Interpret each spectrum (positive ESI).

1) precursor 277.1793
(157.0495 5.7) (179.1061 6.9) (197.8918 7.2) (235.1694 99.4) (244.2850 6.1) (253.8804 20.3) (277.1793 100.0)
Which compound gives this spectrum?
Tentative composition C17H25O3+. tR 8.7 min.
Peak assignments: 179.1061: C11H15O2+ (loss of C6H10O); 235.1694: C15H23O2+ (loss of C2H2O); 277.1793: C17H25O3+ (precursor)

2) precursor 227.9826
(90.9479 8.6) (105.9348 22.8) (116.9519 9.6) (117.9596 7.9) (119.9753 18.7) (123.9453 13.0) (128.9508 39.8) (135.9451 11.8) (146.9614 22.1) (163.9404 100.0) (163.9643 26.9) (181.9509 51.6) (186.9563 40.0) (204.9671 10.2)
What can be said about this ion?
Reads as inorganic or metal-containing ion. tR 8.0 min.

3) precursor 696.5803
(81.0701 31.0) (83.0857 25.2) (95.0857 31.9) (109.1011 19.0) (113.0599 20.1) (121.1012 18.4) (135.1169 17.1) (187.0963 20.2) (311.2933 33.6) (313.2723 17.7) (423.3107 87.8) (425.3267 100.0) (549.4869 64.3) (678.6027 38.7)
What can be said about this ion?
Likely formula C41H74O7 ([M+NH4]+, ion C41H78NO7+). Class: Glycerolipids. tR 7.3 min.
Peak assignments: 81.0701: C6H9+; 83.0857: C6H11+; 95.0857: C7H11+; 109.1011: C8H13+; 113.0599: C6H9O2+; 121.1012: C9H13+; 135.1169: C10H15+; 187.0963: C9H15O4+; 311.2933: C20H39O2+; 313.2723: C19H37O3+; 423.3107: C25H43O5+; 425.3267: C25H45O5+; 549.4869: C35H65O4+ (loss of C6H13NO3)

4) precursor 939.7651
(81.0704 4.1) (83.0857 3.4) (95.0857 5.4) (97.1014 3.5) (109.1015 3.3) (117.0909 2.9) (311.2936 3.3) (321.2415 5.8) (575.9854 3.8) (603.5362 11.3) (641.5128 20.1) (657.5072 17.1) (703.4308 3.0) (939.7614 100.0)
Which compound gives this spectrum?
Tentative composition C57H104NaO8+. tR 7.6 min.
Peak assignments: 81.0704: C6H9+; 83.0857: C6H11+; 95.0857: C7H11+; 97.1014: C7H13+; 109.1015: C8H13+; 117.0909: C6H13O2+; 311.2936: C20H39O2+; 939.7614: C57H104NaO8+ (precursor)

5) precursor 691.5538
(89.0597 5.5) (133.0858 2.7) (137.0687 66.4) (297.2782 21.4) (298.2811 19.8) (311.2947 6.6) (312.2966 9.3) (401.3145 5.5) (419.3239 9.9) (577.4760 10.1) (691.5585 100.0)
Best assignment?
Likely formula C39H76N2O6 ([M+Na]+, ion C39H76N2NaO6+). Class: Carboxylic acids and derivatives. This ion alone may not settle the call. tR 7.7 min.
Peak assignments: 137.0687: C5H10N2NaO+; 297.2782: C19H37O2+; 311.2947: C20H39O2+; 401.3145: C23H42N2NaO2+; 419.3239: C23H44N2NaO3+; 691.5585: C39H76N2NaO6+ (precursor)

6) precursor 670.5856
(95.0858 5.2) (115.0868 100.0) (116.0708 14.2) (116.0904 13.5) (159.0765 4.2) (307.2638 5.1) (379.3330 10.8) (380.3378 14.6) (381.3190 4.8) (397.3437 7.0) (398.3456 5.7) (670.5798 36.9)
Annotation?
Likely formula C39H76N2O6 ([M+H]+, ion C39H77N2O6+). The selected precursor is its M+1 isotope peak. tR 7.4 min.

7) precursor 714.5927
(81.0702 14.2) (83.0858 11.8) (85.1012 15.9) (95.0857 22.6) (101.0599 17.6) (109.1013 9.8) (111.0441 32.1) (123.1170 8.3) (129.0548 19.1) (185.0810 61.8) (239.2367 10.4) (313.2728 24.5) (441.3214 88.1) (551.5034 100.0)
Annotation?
Tentative composition C41H80NO8+. tR 7.6 min.
Peak assignments: 81.0702: C6H9+; 83.0858: C6H11+; 85.1012: C6H13+; 95.0857: C7H11+; 101.0599: C5H9O2+; 109.1013: C8H13+; 111.0441: C6H7O2+; 123.1170: C9H15+; 129.0548: C6H9O3+; 185.0810: C9H13O4+; 239.2367: C16H31O+; 313.2728: C19H37O3+; 441.3214: C25H45O6+; 551.5034: C35H67O4+ (loss of C6H13NO4)

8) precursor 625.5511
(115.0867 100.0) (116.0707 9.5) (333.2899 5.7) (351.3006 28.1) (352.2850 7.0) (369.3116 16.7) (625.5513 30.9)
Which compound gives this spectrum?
[M+H]+ of C37H72N2O5; a weak lead is CCCCCCCCCCCCCCCC(=O)OC(CCCCCCCCCCCCC)CC(=O)NC(CCCN)C(=O)O or something close to it. Class: Carboxylic acids and derivatives. tR 7.7 min.
Peak assignments: 115.0867: C5H11N2O+; 116.0707: C5H10NO2+; 333.2899: C21H37N2O+; 351.3006: C21H39N2O2+; 352.2850: C21H38NO3+; 369.3116: C21H41N2O3+; 625.5513: C37H73N2O5+ (precursor)
Structure candidates for C37H72N2O5 [M+H]+, most likely first: CCCCCCCCCCCCCCCC(=O)OC(CCCCCCCCCCCCC)CC(=O)NC(CCCN)C(=O)O: 24%; CCCCCCCCCCCCCCCC(=O)OC(CCCCCCCC)CCCCCCC(=O)NC(CCCN)C(=O)O: 4%; not listed: 72%

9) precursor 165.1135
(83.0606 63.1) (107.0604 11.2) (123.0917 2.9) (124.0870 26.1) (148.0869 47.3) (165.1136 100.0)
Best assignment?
Ion formula C8H13N4+; adduct and structure open. A better scan would help confirm this. tR 7.7 min.
Peak assignments: 83.0606: C4H7N2+ (loss of C4H6N2); 107.0604: C6H7N2+ (loss of C2H6N2); 123.0917: C7H11N2+ (loss of CH2N2); 124.0870: C6H10N3+ (loss of C2H3N); 148.0869: C8H10N3+ (loss of NH3); 165.1136: C8H13N4+ (precursor)

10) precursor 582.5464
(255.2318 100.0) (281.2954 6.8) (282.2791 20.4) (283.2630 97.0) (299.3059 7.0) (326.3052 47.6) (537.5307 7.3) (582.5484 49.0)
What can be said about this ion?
Formula candidates: C36H72NO4+ (84% of fragment height). Under C36H72NO4+: peaks explained: 537.5307 C35H69O3+, 326.3052 C20H40NO2+, 283.2630 C18H35O2+, 282.2791 C18H36NO+, 255.2318 C16H31O2+. tR 7.4 min.

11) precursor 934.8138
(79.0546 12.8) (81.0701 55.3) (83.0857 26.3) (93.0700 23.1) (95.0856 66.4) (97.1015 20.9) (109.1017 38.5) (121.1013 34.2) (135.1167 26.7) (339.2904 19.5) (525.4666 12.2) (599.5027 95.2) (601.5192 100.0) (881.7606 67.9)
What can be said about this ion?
Tentative composition C57H108NO8+. tR 7.6 min.
Peak assignments: 79.0546: C6H7+; 81.0701: C6H9+; 83.0857: C6H11+; 93.0700: C7H9+; 95.0856: C7H11+; 97.1015: C7H13+; 109.1017: C8H13+; 121.1013: C9H13+; 135.1167: C10H15+; 339.2904: C21H39O3+; 601.5192: C39H69O4+; 881.7606: C57H101O6+ (loss of 2 H2O + NH3)

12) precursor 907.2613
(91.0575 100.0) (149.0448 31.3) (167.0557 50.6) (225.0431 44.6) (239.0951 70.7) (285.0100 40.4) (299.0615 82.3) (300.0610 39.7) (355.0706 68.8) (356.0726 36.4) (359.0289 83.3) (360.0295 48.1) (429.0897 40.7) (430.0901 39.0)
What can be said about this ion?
Reads as siloxane background ion. tR 7.6 min.

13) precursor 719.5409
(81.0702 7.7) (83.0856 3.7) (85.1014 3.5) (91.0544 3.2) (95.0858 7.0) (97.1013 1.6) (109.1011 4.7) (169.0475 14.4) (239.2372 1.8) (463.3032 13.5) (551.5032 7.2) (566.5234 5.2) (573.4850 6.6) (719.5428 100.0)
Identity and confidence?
Tentative composition C41H76NaO8+. tR 7.6 min.
Peak assignments: 81.0702: C6H9+; 83.0856: C6H11+; 85.1014: C6H13+; 91.0544: C7H7+; 95.0858: C7H11+; 97.1013: C7H13+; 109.1011: C8H13+; 169.0475: C6H10NaO4+; 239.2372: C16H31O+; 463.3032: C25H44NaO6+; 573.4850: C35H66NaO4+ (loss of C6H10O4); 719.5428: C41H76NaO8+ (precursor)

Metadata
MS platform: Q-Exactive
Study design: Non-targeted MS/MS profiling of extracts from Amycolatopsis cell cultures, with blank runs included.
Run type: blank
Method: Q-Exactive LC-MS/MS
Data set: Amycolatopsis Extracts
MassIVE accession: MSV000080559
